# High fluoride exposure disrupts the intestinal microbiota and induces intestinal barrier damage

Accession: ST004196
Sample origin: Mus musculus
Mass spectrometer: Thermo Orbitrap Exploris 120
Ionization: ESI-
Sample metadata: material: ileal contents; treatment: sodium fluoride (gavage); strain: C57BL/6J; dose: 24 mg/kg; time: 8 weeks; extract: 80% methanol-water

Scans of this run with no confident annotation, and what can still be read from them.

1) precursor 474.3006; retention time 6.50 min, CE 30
58.030:0.10[C2H4NO-] 91.055:0.07[C7H7-] 147.045:0.15[C9H7O2-] 164.071:1.00[C9H10NO2-] 430.341:0.10 474.295:0.36[C31H40NO3- (precursor)]
Assignment: Likely the lipid FA 22:6 amide of phenylalanine (C31H41NO3, [M-H]-). (p = 0.88)

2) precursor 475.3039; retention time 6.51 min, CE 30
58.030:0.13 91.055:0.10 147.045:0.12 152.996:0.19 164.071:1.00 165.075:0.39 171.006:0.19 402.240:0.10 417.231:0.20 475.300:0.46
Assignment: Likely the lipid FA 22:6 amide of phenylalanine (C31H41NO3, [M-H]-). The selected precursor is its M+1 isotope peak. (p = 0.82)

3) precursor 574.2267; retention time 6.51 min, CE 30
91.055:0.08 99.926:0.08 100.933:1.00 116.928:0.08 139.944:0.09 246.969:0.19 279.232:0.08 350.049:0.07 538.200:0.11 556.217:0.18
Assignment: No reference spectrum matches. No formula scored well. Mass differences fit H2O to 556.217. By mass alone: 91.055 C7H7-.

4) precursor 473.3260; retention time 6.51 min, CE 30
58.030:0.06 91.055:0.06[C7H7-] 109.066:0.04[C7H9O-] 147.045:0.10[C9H7O2-] 164.071:0.68 357.315:0.06[C25H41O-] 385.346:0.05[C27H45O- (loss of C2O4)] 411.326:0.09[C28H43O2- (loss of CH2O3)] 429.336:1.00[C28H45O3- (loss of CO2)] 473.327:0.41[C29H45O5- (precursor)]
Assignment: Best ion formula, uncertain: C29H45O5-. (p = 0.57)

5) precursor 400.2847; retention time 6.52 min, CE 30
91.055:0.14[C7H7-] 147.045:0.17[C9H7O2-] 164.071:1.00[C9H10NO2-] 252.232:0.17[C16H30NO-] 264.232:0.09[C17H30NO-] 356.295:0.04[C24H38NO- (loss of CO2)] 400.285:1.00[C25H38NO3- (precursor)]
Assignment: A weak lead: FA 16:1 amide of phenylalanine, C25H39NO3, [M-H]-. (p = 0.56)

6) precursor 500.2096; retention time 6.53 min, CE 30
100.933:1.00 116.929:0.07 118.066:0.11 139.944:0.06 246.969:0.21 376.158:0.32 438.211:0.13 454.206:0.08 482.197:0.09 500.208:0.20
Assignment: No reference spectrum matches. No formula scored well. By mass alone: 118.066 C8H8N-.

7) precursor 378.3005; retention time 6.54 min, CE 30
114.092:0.02 116.071:0.94[C5H10NO2-] 334.310:0.09[C22H40NO- (loss of CO2)] 378.300:1.00[C23H40NO3- (precursor)]
Assignment: A weak lead: FA 18:2 amide of valine, C23H41NO3, [M-H]-. (p = 0.60)

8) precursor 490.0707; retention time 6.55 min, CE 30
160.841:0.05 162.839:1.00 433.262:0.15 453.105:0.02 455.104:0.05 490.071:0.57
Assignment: Likely inorganic or metal-containing ion. (p = 0.80)

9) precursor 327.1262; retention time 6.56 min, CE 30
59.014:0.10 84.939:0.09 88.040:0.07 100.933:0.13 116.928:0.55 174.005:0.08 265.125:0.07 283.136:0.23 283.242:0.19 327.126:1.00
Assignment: Probably not a sample metabolite as such: iron adduct ion, FeC15H27O4-. A better scan would help confirm this. (p = 0.75) The spectrum may be mixed.

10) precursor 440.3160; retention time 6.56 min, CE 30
128.108:0.04[C7H14NO-] 130.087:1.00[C6H12NO2-] 440.317:0.29[C28H42NO3- (precursor)]
Assignment: A weak lead: FA 22:6 amide of leucine, C28H43NO3, [M-H]-. (p = 0.51)

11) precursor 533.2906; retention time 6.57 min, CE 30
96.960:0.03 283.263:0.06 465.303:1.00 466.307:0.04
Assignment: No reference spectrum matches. Formula candidates: C24H46N4O5PS-, score 0.40.

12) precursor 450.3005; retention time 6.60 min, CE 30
50.034:0.03 58.030:0.12[C2H4NO-] 91.055:0.10[C7H7-] 147.045:0.13[C9H7O2-] 164.071:1.00[C9H10NO2-] 174.092:0.02 259.243:0.04 450.300:0.59[C29H40NO3- (precursor)]
Assignment: A weak lead: FA 20:4 amide of phenylalanine, C29H41NO3, [M-H]-. (p = 0.61)

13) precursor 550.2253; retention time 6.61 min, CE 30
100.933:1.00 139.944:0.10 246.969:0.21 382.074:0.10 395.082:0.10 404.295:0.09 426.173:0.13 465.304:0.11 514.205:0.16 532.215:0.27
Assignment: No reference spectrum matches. No formula scored well. Mass differences fit H2O to 532.215, 2 H2O to 514.205.

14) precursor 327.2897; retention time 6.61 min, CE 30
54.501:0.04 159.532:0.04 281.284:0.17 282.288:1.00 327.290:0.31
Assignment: Best ion formula, uncertain: C20H39O3-. Some main peaks are unassigned, so the spectrum may be mixed.

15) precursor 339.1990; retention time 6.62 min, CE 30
150.003:0.01 163.112:0.37[C11H15O-] 271.228:0.03 339.198:1.00[C19H31O3S- (precursor)]
Assignment: Best ion formula, uncertain: C19H31O3S-. (p = 0.81)

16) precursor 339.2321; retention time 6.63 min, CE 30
163.112:0.37[C11H15O-] 271.227:0.02 339.232:1.00[C23H31O2- (precursor)]
Assignment: Likely formula C23H32O2 ([M-H]-, ion C23H31O2-). (p = 0.80).
Chance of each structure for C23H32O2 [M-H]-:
  2,2`-Methylenebis(6-tert-butyl-p-cresol), Cc1cc(Cc2cc(C)cc(C(C)(C)C)c2O)c(O)c(C(C)(C)C)c1, p=39%
  Cc1ccc(Cc2ccc(C)c(C(C)(C)C)c2O)c(O)c1C(C)(C)C, p=5%
  Cc1cc(O)c(C(C)(C)C)cc1Cc1cc(C(C)(C)C)c(O)cc1C, p=4%
  other, p=52%

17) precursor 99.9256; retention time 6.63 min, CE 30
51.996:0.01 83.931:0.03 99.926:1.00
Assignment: Likely inorganic or metal-containing ion. A better scan would help confirm this. (p = 0.78)

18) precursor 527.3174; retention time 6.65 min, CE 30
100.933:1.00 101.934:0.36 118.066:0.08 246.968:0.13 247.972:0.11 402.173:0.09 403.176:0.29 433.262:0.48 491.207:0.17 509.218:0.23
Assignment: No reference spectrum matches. No formula scored well. By mass alone: 118.066 C8H8N-.

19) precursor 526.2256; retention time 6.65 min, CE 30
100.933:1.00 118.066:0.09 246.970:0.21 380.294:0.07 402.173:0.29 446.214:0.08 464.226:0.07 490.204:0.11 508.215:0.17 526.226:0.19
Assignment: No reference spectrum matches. No formula scored well. Mass differences fit H2O to 508.215, 2 H2O to 490.204. By mass alone: 118.066 C8H8N-.

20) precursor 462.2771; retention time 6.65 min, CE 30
91.055:0.02 147.045:0.04 164.071:0.31[C9H10NO2-] 278.248:0.02 290.249:0.02 382.311:0.03 405.230:0.03 426.300:1.00[C27H40NO3- (loss of HCl)] 427.304:0.04
Assignment: A weak lead: FA 18:2 amide of phenylalanine, C27H41NO3, [M+Cl]-. (p = 0.65)

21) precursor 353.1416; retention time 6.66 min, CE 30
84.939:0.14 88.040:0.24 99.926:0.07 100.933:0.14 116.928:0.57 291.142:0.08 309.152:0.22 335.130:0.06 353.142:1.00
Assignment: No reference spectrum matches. No formula scored well. Mass differences fit CO2 to 309.152. By mass alone: 88.040 C3H6NO2-.

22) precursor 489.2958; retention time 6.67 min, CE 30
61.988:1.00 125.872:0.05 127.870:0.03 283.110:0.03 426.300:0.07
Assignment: Best ion formula, uncertain: C29H43ClNO3-. The selected precursor is its M+1 isotope peak. (p = 0.74)

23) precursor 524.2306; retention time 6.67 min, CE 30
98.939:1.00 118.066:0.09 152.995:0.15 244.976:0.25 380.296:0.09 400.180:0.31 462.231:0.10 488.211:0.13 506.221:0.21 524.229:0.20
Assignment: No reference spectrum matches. No formula scored well. By mass alone: 118.066 C8H8N-.

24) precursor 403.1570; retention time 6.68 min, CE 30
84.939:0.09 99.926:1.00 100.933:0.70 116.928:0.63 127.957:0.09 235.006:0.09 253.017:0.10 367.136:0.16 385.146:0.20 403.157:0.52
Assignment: Probably not a sample metabolite as such: iron adduct ion, FeC18H34NO3Cl-. (p = 0.53)

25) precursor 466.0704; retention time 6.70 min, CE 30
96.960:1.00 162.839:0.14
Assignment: Likely inorganic or metal-containing ion. A better scan would help confirm this. (p = 0.78) The spectrum may be mixed.

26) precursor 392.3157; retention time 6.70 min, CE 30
130.087:0.98[C6H12NO2-] 348.326:0.08[C23H42NO- (loss of CO2)] 392.315:1.00[C24H42NO3- (precursor)]
Assignment: Likely the lipid FA 18:2 amide of leucine (C24H43NO3, [M-H]-). (p = 0.78)

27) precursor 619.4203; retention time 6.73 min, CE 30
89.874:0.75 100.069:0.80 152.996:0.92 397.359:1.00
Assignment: Best ion formula, uncertain: C36H59O8-. A better scan would help confirm this.

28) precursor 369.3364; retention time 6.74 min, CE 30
71.104:0.01 77.084:0.01 116.045:0.01 180.141:0.01 185.115:0.01 235.987:0.01 323.331:0.12[C22H43O- (loss of CH2O2)] 343.737:0.01 369.336:1.00[C23H45O3- (precursor)]
Assignment: Best ion formula, uncertain: C23H45O3-. Likely class: Fatty Acyls. (p = 0.88)

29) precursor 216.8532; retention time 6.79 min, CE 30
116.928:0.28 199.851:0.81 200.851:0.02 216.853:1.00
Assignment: Likely inorganic or metal-containing ion. (p = 0.80)

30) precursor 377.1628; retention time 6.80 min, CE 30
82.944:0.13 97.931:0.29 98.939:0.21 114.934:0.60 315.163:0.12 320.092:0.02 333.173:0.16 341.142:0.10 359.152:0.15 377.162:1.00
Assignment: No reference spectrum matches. No formula scored well. Mass differences fit H2O to 359.152, 2 H2O to 341.142, CO2 to 333.173.

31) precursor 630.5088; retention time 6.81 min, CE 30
237.222:0.29[C16H29O-] 259.243:0.32[C19H31-] 263.237:0.22[C18H31O-] 294.243:0.18[C18H32NO2-] 303.233:0.11[C20H31O2-] 328.264:0.73[C22H34NO-] 364.252:1.00 552.477:0.14[C37H62NO2- (loss of C2H6O3)] 554.493:0.15[C37H64NO2- (loss of C2H4O3)] 584.502:0.66[C38H66NO3- (loss of CH2O2)]
Assignment: The ion is C39H68NO5-. (p = 1.00)

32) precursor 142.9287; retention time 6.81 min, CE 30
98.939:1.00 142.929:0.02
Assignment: Likely inorganic or metal-containing ion. A better scan would help confirm this. (p = 0.78)

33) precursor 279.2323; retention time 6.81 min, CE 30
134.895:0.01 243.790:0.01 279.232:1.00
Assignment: The ion is C18H31O2-. Possibly formed in the source.

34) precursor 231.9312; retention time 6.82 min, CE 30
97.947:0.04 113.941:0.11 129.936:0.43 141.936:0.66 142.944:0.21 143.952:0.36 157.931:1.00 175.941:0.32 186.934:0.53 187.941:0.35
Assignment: Likely inorganic or metal-containing ion. (p = 0.80)
